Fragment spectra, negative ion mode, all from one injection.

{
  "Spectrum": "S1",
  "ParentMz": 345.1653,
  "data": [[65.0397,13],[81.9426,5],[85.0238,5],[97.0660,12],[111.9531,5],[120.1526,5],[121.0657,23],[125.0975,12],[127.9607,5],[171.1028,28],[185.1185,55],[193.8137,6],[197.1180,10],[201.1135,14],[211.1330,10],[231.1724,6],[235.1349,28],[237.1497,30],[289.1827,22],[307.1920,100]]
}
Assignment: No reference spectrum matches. No formula scored well. Low-mass fragments fit 171.1028 C9H15O3-, 125.0975 C8H13O-, 121.0657 C8H9O-, 97.0660 C6H9O-, 65.0397 C5H5-. Energy setting: 27.5.

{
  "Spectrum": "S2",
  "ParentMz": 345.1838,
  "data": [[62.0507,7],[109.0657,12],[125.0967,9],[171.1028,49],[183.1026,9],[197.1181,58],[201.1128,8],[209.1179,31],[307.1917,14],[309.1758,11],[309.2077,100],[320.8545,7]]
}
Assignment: Fragments: 309.2077 C18H29O4-, 209.1179 C12H17O3-, 197.1181 C11H17O3-, 171.1028 C9H15O3-, 125.0967 C8H13O-, 109.0657 C7H9O-. Tentative composition C18H30ClO4-. (p = 0.84). Energy setting: 27.5.

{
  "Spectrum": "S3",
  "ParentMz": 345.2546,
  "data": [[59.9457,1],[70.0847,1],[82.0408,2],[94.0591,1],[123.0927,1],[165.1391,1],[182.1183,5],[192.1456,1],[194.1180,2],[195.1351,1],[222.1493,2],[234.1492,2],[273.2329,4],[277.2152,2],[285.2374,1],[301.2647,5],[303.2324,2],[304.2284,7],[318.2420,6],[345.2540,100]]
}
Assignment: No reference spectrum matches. No formula scored well. Losses from the precursor: CO2 to 301.2647. Low-mass fragments fit 165.1391 C10H17N2-, 123.0927 C7H11N2-, 82.0408 C3H4N3-. Energy setting: 27.5.

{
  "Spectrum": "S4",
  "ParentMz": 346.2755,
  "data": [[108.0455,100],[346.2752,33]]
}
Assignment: Ion C22H36NO2-, likely [M-H]- of C22H37NO2; structure open. (p = 0.87). Energy setting: 27.5.
Chance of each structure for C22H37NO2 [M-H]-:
28% N-(4-hydroxyphenyl)hexadecanamide, CCCCCCCCCCCCCCCC(=O)Nc1ccc(O)cc1
10% N-(3-hydroxyphenyl)hexadecanamide, CCCCCCCCCCCCCCCC(=O)Nc1cccc(O)c1
10% N-(2-hydroxyphenyl)hexadecanamide, CCCCCCCCCCCCCCCC(=O)Nc1ccccc1O
52% none of these

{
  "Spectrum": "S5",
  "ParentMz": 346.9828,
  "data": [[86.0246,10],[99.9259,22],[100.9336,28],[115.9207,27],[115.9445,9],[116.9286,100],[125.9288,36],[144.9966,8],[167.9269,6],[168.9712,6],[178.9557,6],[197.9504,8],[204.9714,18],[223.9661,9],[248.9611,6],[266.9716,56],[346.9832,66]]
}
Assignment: Likely inorganic or metal-containing ion. (p = 0.65). Energy setting: 27.5.

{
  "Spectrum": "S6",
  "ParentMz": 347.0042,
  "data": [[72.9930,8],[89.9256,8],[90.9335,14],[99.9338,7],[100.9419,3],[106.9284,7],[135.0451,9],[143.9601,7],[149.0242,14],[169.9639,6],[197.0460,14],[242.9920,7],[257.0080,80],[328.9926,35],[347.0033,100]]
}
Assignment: Likely inorganic or metal-containing ion. (p = 0.80). Energy setting: 27.5.

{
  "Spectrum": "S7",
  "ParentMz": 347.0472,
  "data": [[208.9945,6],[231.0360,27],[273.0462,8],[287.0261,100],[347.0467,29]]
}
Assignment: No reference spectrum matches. Candidate ion formulas, none certain: C13H16ClN2O5S- 0.15; C12H16N2O6PS- 0.12. Losses from the precursor: C2H4O2 to 287.0261. Energy setting: 27.5.

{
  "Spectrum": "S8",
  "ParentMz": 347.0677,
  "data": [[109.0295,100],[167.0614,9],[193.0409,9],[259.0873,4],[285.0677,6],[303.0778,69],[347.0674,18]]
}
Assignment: Tentative composition C19H11N2O5-. Energy setting: 27.5.

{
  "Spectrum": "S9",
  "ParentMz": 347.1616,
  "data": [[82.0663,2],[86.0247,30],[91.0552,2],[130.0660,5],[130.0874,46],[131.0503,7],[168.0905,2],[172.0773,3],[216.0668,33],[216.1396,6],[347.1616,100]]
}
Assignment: Tentative composition C18H23N2O5-. (p = 0.85). Energy setting: 27.5.

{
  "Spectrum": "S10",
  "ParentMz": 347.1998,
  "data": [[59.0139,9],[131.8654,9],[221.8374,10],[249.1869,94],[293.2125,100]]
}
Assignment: Tentative composition C18H32ClO4-. (p = 0.64). Energy setting: 27.5.

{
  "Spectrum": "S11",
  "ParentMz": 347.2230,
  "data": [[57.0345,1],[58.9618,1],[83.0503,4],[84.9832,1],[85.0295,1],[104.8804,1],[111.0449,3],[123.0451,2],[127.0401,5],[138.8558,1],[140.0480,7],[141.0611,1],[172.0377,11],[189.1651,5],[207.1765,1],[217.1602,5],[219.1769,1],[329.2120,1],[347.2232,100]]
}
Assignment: Ion C21H31O4-, likely [M-H]- of C21H32O4; structure open. (p = 0.97). Energy setting: 27.5.
Chance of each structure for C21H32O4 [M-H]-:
44% ACTG toxin B, CC(C)=CCC=C(C)C1CCC(C)(O)C1CC1=C(O)CCC(O)C1=O
3% Tricycloalternarene 1a, CC(CO)CCCC(C)C1=CCC2(C)OC3=C(CC12)C(=O)CCC3O
53% none of these

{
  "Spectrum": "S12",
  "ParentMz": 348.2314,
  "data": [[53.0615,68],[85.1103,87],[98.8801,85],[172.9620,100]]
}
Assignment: Tentative composition C18H35ClNO3-. Some main peaks are unassigned, so the spectrum may be mixed. Energy setting: 27.5.

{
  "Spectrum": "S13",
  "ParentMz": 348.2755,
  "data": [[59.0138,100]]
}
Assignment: Tentative composition C18H38NO5-. (p = 0.83). Energy setting: 27.5.
Chance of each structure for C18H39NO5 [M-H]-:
11% 6-(dodecylamino)hexane-1,2,3,4,5-pentol, CCCCCCCCCCCCNCC(O)C(O)C(O)C(O)CO
89% none of these

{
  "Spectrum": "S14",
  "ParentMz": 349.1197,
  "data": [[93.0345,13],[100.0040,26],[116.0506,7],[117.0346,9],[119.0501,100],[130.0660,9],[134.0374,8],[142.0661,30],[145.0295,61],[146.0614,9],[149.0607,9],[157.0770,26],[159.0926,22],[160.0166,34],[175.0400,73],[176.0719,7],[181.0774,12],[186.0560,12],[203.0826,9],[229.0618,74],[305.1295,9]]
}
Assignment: Likely O=C(C=Cc1ccc(O)cc1)NC(Cc1c[nH]c2ccccc12)C(=O)O (C20H18N2O4, [M-H]-). (p = 0.72). Energy setting: 27.5.
Chance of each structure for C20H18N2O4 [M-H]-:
72% O=C(C=Cc1ccc(O)cc1)NC(Cc1c[nH]c2ccccc12)C(=O)O
28% none of these

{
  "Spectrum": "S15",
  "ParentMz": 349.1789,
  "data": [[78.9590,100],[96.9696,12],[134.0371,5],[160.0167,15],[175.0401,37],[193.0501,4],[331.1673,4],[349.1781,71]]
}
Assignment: Ion C16H30O6P-, likely [M-H]- of C16H31O6P; structure open. (p = 0.74). Energy setting: 27.5.

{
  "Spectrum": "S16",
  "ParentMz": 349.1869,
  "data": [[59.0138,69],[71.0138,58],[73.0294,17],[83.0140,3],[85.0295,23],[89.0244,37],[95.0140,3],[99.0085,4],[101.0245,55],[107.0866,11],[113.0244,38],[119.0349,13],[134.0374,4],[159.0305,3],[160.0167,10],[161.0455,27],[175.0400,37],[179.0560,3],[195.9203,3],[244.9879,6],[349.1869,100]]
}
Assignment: Fragments: 113.0244 C5H5O3-, 101.0245 C4H5O3-, 71.0138 C3H3O2-, 59.0138 C2H3O2-. Ion C16H29O8-, likely [M-H]- of C16H30O8; structure open. Likely class: Fatty Acyls. (p = 0.88). Energy setting: 27.5.

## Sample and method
Study organism: Coptis chinensis
Instrument: Q Exactive
Data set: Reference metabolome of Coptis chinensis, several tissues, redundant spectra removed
